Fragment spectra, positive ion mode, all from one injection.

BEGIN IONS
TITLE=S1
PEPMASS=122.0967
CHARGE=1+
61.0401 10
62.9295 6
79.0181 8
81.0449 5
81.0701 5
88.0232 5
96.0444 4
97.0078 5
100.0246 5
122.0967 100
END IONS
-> Best ion formula, uncertain: C8H12N+. Elutes at 637 s.

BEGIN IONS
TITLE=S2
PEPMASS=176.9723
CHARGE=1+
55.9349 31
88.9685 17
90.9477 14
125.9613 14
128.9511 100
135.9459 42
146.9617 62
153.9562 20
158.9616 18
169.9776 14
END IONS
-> Reads as inorganic or metal-containing ion. Elutes at 643 s.

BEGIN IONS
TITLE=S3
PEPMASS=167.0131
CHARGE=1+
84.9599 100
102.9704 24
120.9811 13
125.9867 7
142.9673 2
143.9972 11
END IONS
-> Reads as inorganic or metal-containing ion. Elutes at 658 s.

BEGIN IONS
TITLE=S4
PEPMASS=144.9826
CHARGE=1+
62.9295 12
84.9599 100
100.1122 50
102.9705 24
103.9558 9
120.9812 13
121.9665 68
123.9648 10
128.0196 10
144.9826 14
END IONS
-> Reads as inorganic or metal-containing ion. Elutes at 663 s.

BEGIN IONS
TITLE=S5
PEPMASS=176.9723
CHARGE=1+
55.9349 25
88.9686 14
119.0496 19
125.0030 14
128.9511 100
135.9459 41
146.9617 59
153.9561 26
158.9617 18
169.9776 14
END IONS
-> Reads as inorganic or metal-containing ion. Elutes at 676 s.

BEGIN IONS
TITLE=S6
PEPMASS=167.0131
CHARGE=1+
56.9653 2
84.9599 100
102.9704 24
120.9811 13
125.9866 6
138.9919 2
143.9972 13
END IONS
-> Reads as inorganic or metal-containing ion. Elutes at 692 s.

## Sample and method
Acquired on: Q Exactive
Run details: run type: blank
Project: Nicotine Feeding Response Metabolomics
Tags: nicotine, untargetted metabolomics
